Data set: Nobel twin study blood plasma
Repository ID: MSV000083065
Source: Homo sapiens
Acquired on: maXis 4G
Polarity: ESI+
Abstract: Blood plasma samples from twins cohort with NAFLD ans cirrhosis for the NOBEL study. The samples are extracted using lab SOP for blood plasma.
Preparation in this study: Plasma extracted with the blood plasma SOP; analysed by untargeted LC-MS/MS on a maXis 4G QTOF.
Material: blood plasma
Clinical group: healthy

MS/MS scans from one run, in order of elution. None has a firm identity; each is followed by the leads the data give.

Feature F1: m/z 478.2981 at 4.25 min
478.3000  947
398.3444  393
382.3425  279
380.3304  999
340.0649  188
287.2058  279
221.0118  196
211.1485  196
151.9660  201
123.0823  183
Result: Losses from the precursor: SO3 to 398.3444. Small ions: 123.0823 C8H11O+. No confident formula. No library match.

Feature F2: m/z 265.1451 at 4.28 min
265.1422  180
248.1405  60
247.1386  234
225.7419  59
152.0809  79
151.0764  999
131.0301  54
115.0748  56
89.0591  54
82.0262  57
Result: [M+H]+ of C15H20O4; a weak lead is Gamma-CEHC, Cc1c(O)cc2c(c1C)OC(C)(CCC(=O)O)CC2 or something close to it. Estimated probability 0.58.
Annotated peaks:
115.0748: C6H11O2+ (C9H10O2 lost)
151.0764: C9H11O2+ (C6H10O2 lost)
265.1422: C15H21O4+ (precursor)
Chance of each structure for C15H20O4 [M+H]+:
Gamma-CEHC, Cc1c(O)cc2c(c1C)OC(C)(CCC(=O)O)CC2 (0.30)
Cc1cc(O)c(C)c2c1OC(C)(CCC(=O)O)CC2 (0.30)
Cc1cc2c(c(C)c1O)CCC(C)(CCC(=O)O)O2 (0.06)
something else (0.34)

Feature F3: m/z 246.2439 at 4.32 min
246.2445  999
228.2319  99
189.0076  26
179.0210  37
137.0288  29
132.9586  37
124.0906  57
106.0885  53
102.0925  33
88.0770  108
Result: Ion formula C14H32NO2+; adduct and structure open.

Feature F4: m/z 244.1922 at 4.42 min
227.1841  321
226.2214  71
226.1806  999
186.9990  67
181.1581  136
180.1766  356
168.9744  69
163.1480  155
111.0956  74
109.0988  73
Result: Likely N-Undecanoylglycine, CCCCCCCCCCC(=O)NCC(=O)O or a close isomer (C13H25NO3, [M+H]+). Estimated probability 0.79.
Annotated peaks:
163.1480: C12H19+ (CH7NO3 lost)
180.1766: C12H22N+ (CH2O2 + H2O lost)
181.1581: C12H21O+ (CH5NO2 lost)
226.1806: C13H24NO2+ (H2O lost)
Chance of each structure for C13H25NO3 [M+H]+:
N-Undecanoylglycine, CCCCCCCCCCC(=O)NCC(=O)O (0.79)
something else (0.21)

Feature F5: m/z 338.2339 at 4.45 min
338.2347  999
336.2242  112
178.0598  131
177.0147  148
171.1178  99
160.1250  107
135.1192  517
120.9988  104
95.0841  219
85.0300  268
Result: Ion formula probably C19H32NO4+. This scan alone may not settle the call.

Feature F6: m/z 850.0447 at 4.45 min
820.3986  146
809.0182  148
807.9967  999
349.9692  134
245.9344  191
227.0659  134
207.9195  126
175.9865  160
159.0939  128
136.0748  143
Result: Losses from the precursor: C3H6 to 807.9967. No confident formula. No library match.

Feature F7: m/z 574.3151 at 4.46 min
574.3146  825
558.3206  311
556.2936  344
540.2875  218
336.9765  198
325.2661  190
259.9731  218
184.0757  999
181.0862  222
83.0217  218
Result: Ion formula probably C28H49NO9P+.

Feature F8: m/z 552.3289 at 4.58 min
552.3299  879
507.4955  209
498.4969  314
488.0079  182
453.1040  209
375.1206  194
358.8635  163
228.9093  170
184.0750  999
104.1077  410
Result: Ion formula probably C26H51NO9P+. This scan alone may not settle the call.

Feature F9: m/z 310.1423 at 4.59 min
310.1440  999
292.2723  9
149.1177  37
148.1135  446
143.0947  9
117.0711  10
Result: [M+H]+ of C17H18F3NO; best candidate, uncertain: Fluoxetine, CNCCC(Oc1ccc(C(F)(F)F)cc1)c1ccccc1. This scan alone may not settle the call. Estimated probability 0.54.
Chance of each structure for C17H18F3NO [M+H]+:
Fluoxetine, CNCCC(Oc1ccc(C(F)(F)F)cc1)c1ccccc1 (0.54)
CNCCC(Oc1cccc(C(F)(F)F)c1)c1ccccc1 (0.05)
something else (0.41)

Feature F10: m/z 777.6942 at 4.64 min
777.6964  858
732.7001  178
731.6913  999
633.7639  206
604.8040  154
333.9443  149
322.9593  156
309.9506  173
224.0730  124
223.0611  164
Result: Ion formula probably C49H93O6+. This scan alone may not settle the call.

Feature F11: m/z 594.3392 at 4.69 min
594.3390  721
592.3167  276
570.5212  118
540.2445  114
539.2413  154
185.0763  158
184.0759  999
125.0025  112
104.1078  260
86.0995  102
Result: Ion formula C28H53NO10P+; adduct and structure open. This scan alone may not settle the call. Estimated probability 0.96.
Annotated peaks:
104.1078: C5H14NO+
184.0759: C12H10NO+
594.3390: C28H53NO10P+ (precursor)

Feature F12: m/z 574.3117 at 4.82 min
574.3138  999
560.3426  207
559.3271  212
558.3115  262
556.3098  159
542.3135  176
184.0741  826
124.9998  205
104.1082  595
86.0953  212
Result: Ion formula probably C28H49NO9P+. This scan alone may not settle the call. Estimated probability 0.87.
Annotated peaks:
104.1082: C5H14NO+
124.9998: C2H6O4P+
184.0741: C5H15NO4P+
556.3098: C28H47NO8P+ (H2O lost)
574.3138: C28H49NO9P+ (precursor)
Chance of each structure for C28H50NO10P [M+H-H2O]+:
2-(prostaglandin H2)-glycero-3-phosphocholine, CCCCCC(O)C=CC1C2CC(OO2)C1CC=CCCCC(=O)OC(CO)COP(=O)([O-])OCC[N+](C)(C)C (0.12)
2-(prostaglandin E2)-glycero-3-phosphocholine, CCCCCC(O)C=CC1C(O)CC(=O)C1CC=CCCCC(=O)OC(CO)COP(=O)([O-])OCC[N+](C)(C)C (0.11)
something else (0.77)

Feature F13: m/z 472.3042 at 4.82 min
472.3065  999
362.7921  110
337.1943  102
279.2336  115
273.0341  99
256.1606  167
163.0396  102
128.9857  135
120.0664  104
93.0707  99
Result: Ion formula probably C26H43NNaO5+. This ion alone may not settle the call.

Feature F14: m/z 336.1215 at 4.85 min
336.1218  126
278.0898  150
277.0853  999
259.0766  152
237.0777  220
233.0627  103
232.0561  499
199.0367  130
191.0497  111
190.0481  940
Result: Ion C18H17F3NO2+, likely [M+H]+ of C18H16F3NO2; structure open. This scan alone may not settle the call. Estimated probability 0.77.
Annotated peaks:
232.0561: C13H8F2NO+ (C5H9FO lost)
277.0853: C16H12F3O+ (C2H5NO lost)
336.1218: C18H17F3NO2+ (precursor)

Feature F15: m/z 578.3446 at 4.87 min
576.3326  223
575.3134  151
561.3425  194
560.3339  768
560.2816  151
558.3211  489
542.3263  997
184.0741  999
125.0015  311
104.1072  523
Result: Probably PC 20:2;O, C28H52NO9P, as [M+H]+. Estimated probability 0.72.
Annotated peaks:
104.1072: C5H14NO+
125.0015: C2H6O4P+
184.0741: C5H15NO4P+
542.3263: C28H49NO7P+ (2 H2O lost)
560.3339: C28H51NO8P+ (H2O lost)

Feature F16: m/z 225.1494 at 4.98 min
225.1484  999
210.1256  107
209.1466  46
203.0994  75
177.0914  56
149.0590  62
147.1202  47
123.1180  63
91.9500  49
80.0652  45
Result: Ion formula probably C13H21O3+.

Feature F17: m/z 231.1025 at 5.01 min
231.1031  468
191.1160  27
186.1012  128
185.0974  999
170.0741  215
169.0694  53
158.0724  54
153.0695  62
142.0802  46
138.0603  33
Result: Ion C14H15O3+, likely [M+H]+ of C14H14O3; structure open. This scan alone may not settle the call. Estimated probability 0.93.
Annotated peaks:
153.0695: C12H9+ (C2H6O3 lost)
185.0974: C13H13O+ (CH2O2 lost)
231.1031: C14H15O3+ (precursor)

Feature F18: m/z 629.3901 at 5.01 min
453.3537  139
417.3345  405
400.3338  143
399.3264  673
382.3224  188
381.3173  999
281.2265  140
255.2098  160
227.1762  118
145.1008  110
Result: Ion C33H57O11+, likely [M+H]+ of C33H56O11; structure open. Estimated probability 0.80.
Annotated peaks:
145.1008: C11H13+
255.2098: C19H27+
281.2265: C21H29+
399.3264: C27H43O2+
417.3345: C27H45O3+

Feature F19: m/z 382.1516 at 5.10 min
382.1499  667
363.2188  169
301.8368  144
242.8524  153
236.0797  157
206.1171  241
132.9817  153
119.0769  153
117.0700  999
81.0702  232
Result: Losses from the precursor: C6H8O6 to 206.1171. Small ions: 117.0700 C9H9+, 81.0702 C6H9+. No confident formula. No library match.

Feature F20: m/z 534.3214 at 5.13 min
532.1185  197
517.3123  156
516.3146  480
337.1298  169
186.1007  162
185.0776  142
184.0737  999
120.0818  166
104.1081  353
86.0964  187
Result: Tentatively the lipid LPC 18:3;O (C26H48NO8P, [M+H]+). Estimated probability 0.80.
Annotated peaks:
86.0964: C5H12N+
104.1081: C5H14NO+
120.0818: C8H10N+
184.0737: C5H15NO4P+
516.3146: C26H47NO7P+ (H2O lost)

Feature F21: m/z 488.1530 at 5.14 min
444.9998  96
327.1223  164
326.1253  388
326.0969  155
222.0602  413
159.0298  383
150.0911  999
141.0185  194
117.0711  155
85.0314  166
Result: Small ions: 117.0711 C9H9+. No confident formula. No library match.

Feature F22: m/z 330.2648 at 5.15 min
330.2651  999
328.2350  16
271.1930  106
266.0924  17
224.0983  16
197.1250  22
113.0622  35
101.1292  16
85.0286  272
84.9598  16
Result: Ion formula probably C18H36NO4+. Class: Fatty Acyls. Estimated probability 0.90.
Annotated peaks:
85.0286: C4H5O2+
271.1930: C15H27O4+ (C3H9N lost)
330.2651: C18H36NO4+ (precursor)

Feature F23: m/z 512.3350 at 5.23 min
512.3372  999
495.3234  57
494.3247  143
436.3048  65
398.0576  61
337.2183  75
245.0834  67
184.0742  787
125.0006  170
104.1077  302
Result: Ion formula probably C24H51NO8P+. Estimated probability 0.81.
Annotated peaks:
104.1077: C5H14NO+
125.0006: C2H6O4P+
184.0742: C5H15NO4P+
494.3247: C24H49NO7P+ (H2O lost)
512.3372: C24H51NO8P+ (precursor)

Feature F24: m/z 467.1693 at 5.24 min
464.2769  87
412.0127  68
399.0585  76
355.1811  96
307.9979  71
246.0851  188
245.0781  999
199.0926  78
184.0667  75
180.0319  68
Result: Ion formula probably C24H28NaO8+. This scan alone may not settle the call. Estimated probability 0.76.
Annotated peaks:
245.0781: C12H14NaO4+

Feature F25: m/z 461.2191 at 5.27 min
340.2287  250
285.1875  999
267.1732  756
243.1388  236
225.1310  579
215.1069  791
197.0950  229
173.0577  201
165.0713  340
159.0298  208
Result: Ion formula probably C25H33O8+. Estimated probability 0.81.
Annotated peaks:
159.0298: C6H7O5+
165.0713: C13H9+
215.1069: C14H15O2+
243.1388: C16H19O2+
267.1732: C19H23O+ (C6H10O7 lost)
285.1875: C19H25O2+ (C6H8O6 lost)

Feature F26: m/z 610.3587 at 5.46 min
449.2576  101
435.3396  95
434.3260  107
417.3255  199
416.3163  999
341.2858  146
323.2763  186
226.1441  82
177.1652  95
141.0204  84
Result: Ion formula probably C32H52NO10+. Estimated probability 0.59.
Annotated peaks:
177.1652: C13H21+
226.1441: C12H20NO3+
323.2763: C24H35+
341.2858: C24H37O+
416.3163: C26H42NO3+ (C6H10O7 lost)
434.3260: C26H44NO4+ (C6H8O6 lost)
449.2576: C25H37O7+ (C7H15NO3 lost)
Chance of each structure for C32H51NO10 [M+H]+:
CC(CCC(=O)NCC(=O)O)C1CCC2C3CCC4CC(OC5OC(C(=O)O)C(O)C(O)C5O)CCC4(C)C3CCC12C (0.19)
something else (0.81)

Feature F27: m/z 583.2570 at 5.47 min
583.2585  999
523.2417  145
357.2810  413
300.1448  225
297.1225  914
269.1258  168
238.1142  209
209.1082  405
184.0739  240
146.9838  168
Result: Ion formula probably C33H35N4O6+. Estimated probability 0.86.
Annotated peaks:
209.1082: C14H13N2+
269.1258: C11H17N4O4+
300.1448: C14H22NO6+
583.2585: C33H35N4O6+ (precursor)

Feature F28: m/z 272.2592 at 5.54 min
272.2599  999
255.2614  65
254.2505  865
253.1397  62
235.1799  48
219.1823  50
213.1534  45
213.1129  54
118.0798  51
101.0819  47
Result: Ion C16H34NO2+, likely [M+H]+ of C16H33NO2; structure open. Estimated probability 0.81.
Annotated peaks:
254.2505: C16H32NO+ (H2O lost)
272.2599: C16H34NO2+ (precursor)

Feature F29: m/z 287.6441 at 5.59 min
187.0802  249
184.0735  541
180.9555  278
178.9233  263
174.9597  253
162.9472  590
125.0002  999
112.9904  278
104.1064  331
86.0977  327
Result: Small ions: 86.0977 C5H12N+. No confident formula. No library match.

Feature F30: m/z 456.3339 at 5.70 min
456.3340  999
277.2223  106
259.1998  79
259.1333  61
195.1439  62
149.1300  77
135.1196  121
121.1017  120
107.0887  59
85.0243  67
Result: Ion formula probably C25H46NO6+. This scan alone may not settle the call.

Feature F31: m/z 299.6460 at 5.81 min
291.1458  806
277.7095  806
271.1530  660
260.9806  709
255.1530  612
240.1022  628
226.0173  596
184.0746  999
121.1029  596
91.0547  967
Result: Small ions: 91.0547 C7H7+. No confident formula. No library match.

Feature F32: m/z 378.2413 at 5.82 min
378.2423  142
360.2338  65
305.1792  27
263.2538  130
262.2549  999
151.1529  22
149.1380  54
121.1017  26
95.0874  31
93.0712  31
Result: Ion formula C18H37NO5P+; adduct and structure open. Some main peaks are unassigned, so the spectrum may be mixed.

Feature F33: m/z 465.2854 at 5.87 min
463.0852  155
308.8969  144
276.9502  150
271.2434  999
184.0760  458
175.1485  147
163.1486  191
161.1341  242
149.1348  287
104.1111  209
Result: Small ions: 163.1486 C12H19+, 161.1341 C12H17+. No confident formula. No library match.

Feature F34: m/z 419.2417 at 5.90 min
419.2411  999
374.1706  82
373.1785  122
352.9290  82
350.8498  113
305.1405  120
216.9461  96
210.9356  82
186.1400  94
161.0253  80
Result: Ion formula C22H36NaO6+; adduct and structure open. This ion alone may not settle the call.
